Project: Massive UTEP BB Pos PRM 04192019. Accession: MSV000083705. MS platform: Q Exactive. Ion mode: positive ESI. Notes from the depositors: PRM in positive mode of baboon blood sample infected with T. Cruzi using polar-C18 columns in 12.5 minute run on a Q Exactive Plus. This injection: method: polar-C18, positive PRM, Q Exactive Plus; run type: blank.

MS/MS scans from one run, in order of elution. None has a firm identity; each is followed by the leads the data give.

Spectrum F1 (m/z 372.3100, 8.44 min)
57.0707 13 C4H9+
67.0548 11 C5H7+
73.0289 12 C3H5O2+
79.0549 13 C6H7+
81.0705 10 C6H9+
83.9591 7
86.0970 32 C5H12N+
89.0602 10
95.0856 7 C7H11+
184.0730 15
260.9771 9
283.2633 100 C18H35O2+
344.1773 13
356.2123 16
Annotation: Tentative composition C21H42NO4+. Estimated probability 0.72.

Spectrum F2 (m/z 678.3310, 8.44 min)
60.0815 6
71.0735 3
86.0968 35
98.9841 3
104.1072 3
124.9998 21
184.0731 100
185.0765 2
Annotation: Formula: undetermined. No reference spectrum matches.

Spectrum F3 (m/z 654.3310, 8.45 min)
60.0814 9
71.0735 7
86.0968 40
98.9843 6 H4O4P+
104.1072 3
124.9998 27 C2H6O4P+
184.0731 100 C5H15NO4P+
185.0766 4
Annotation: Tentative composition C33H54NO8P2+. This scan alone may not settle the call. Estimated probability 0.76.

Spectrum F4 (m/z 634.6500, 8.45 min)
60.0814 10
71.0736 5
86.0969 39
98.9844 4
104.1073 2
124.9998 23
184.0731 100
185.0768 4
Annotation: Formula: undetermined. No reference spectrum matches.

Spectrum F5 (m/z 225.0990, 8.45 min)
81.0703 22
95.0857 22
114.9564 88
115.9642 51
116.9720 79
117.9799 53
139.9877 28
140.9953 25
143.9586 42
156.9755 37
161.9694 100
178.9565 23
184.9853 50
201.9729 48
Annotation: Likely inorganic or metal-containing ion. This scan alone may not settle the call. Estimated probability 0.78.

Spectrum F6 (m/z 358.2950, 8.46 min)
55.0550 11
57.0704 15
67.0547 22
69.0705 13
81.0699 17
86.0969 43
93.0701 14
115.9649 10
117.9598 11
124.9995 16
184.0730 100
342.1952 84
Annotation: Formula: undetermined. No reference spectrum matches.

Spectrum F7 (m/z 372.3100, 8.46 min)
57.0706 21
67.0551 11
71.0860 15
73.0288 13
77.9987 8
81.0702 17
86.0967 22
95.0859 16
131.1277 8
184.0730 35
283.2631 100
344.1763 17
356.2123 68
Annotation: Formula: undetermined. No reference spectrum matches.

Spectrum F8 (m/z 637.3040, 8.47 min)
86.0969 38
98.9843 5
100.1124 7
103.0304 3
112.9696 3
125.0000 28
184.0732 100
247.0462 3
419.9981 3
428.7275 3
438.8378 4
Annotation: Formula: undetermined. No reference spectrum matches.
